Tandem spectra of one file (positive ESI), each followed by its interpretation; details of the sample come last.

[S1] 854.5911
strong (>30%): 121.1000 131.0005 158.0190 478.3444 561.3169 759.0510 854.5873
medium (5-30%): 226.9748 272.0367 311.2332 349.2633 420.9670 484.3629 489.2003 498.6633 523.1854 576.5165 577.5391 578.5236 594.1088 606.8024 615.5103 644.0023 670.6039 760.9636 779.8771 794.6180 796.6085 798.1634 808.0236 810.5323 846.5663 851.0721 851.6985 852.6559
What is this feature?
Tentative composition C45H86NNaO10P+. Another ion of the same compound would help confirm this. tR 403 s.

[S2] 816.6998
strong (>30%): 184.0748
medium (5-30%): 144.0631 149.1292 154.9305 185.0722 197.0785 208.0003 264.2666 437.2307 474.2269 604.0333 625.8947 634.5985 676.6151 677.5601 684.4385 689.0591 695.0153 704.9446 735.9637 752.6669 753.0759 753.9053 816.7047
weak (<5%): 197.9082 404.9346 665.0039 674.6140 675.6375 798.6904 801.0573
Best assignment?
Probably SM 41:2;O2, C46H91N2O6P, as [M+NH4]+. (p = 0.74). tR 411 s.
Peaks: 149.1292 C6H17N2O2+ | 264.2666 C18H34N+ | 677.5601 C37H78N2O6P+ | 798.6904 C46H93N3O5P+ | 816.7047 C46H95N3O6P+ (precursor)

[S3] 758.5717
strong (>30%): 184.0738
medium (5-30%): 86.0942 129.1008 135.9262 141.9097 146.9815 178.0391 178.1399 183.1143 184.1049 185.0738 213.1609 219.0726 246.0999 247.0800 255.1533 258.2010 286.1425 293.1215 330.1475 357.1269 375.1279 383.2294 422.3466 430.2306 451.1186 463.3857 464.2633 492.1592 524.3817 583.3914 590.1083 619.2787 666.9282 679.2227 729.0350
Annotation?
Probably PC 34:2, C42H80NO8P, as [M+H]+. (p = 0.74). tR 412 s.
Peaks: 183.1143 C7H20O3P+ | 184.0738 C5H15NO4P+

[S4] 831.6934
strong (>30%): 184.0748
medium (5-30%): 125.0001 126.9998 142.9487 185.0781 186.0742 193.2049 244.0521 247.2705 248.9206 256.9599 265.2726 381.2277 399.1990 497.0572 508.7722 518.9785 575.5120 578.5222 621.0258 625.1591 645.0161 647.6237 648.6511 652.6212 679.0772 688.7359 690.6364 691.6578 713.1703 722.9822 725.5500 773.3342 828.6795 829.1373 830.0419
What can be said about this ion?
Likely formula C47H92NO7P ([M+NH4]+, ion C47H96N2O7P+). (p = 0.74). tR 428 s.
Peaks: 125.0001 C2H6O4P+

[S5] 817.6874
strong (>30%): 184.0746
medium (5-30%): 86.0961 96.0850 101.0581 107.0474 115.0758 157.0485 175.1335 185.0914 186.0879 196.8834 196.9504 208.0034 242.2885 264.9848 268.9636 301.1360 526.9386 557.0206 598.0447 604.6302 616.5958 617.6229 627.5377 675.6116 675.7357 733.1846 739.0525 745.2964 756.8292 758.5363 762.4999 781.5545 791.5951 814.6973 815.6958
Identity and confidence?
Tentative composition C46H94N2O7P+. This scan alone may not settle the call. (p = 0.72). tR 441 s.
Peaks: 86.0961 C5H12N+ | 115.0758 C6H11O2+ | 157.0485 C7H9O4+ | 175.1335 C9H19O3+ | 185.0914 C8H13N2O3+ | 186.0879 C5H17NO4P+ | 617.6229 C42H81O2+

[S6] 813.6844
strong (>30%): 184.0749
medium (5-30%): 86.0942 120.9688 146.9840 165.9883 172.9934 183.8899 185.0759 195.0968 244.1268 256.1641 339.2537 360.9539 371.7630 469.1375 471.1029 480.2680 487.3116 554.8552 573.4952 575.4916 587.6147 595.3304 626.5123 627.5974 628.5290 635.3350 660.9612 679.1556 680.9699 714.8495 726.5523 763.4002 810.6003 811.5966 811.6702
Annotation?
Likely formula C47H93N2O6P ([M+H]+, ion C47H94N2O6P+). Class: Sphingolipids. (p = 0.74). tR 441 s.
Peaks: 120.9688 C2H2O4P+ | 146.9840 C4H4O4P+ | 575.4916 C32H68N2O4P+ | 587.6147 C41H79O+

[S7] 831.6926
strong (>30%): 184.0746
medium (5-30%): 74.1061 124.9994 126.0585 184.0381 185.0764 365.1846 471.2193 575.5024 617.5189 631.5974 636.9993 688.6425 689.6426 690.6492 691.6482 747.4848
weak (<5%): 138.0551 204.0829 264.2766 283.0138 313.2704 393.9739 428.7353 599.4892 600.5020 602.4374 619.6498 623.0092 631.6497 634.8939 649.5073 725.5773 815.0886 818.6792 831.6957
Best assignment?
Tentative composition C47H96N2O7P+. (p = 0.74). tR 457 s.
Peaks: 138.0551 C7H8NO2+ | 631.6497 C42H83N2O+ | 690.6492 C41H89NO4P+ | 831.6957 C47H96N2O7P+ (precursor)

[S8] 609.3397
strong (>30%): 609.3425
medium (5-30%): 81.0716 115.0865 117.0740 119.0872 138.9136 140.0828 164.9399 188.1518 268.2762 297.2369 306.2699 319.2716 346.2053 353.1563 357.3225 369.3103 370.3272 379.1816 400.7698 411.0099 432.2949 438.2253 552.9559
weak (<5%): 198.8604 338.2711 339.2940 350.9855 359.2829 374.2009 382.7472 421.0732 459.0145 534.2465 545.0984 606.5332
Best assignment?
Tentative composition C34H50NaO8+. Another ion of the same compound would help confirm this. tR 470 s.

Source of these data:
MS platform: maXis
Study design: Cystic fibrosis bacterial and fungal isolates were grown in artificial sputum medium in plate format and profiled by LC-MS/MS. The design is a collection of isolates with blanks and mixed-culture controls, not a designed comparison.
Run type: blank
Data set: CF Strains ASM Media
